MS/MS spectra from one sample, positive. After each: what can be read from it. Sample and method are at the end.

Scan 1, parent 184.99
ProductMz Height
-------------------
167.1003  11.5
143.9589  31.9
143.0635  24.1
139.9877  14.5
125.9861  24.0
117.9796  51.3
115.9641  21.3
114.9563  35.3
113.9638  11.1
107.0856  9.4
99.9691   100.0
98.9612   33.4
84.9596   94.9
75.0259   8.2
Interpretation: Reads as inorganic or metal-containing ion. RT 421 s.

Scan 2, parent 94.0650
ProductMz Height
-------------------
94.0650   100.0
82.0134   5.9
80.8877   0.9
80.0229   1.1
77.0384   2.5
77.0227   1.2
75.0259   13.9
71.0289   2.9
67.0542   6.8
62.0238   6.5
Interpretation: No confident formula. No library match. RT 422 s.

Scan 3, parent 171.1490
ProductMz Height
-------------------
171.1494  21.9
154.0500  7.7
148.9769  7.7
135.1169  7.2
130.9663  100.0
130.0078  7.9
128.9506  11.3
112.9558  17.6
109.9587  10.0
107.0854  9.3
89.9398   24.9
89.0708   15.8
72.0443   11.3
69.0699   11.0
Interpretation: By mass alone: 89.0708 C3H9N2O+, 72.0443 C3H6NO+, 69.0699 C5H9+. No confident formula. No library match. RT 423 s.

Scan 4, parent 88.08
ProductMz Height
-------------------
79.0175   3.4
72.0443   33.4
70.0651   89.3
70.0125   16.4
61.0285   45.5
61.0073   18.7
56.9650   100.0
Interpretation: No confident formula. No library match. RT 424 s.

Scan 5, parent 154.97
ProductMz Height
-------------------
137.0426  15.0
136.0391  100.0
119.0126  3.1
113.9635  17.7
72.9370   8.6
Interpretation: Reads as inorganic or metal-containing ion. A better scan would help confirm this. RT 424 s.

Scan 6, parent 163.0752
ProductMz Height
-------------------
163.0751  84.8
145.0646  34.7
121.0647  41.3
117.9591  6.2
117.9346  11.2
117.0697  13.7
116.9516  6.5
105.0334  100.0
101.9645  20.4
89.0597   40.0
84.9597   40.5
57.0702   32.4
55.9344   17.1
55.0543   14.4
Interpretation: By mass alone: 57.0702 C4H9+, 55.0543 C4H7+. No confident formula. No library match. RT 425 s.

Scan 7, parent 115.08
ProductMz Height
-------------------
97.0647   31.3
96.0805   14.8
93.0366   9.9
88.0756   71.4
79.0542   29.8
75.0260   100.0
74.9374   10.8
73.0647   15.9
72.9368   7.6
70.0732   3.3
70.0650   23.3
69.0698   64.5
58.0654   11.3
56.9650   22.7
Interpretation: No confident formula. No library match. RT 425 s.

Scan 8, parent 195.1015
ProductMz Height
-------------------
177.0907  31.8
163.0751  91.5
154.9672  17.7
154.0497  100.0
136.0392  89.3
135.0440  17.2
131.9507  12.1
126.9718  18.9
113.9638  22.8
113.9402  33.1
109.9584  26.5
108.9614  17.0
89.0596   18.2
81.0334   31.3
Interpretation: By mass alone: 89.0596 C4H9O2+. Often a marker: 89.0596 (polyethylene glycol unit); isomers are possible. No confident formula. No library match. RT 427 s.

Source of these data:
Organisms in the study include: Bacteria, Fungi
Mass spectrometer: Q Exactive Plus
Extract: ethanol swab extract
Material: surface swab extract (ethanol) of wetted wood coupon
Method: reverse phase LC-MS/MS, Q Exactive Plus
Project: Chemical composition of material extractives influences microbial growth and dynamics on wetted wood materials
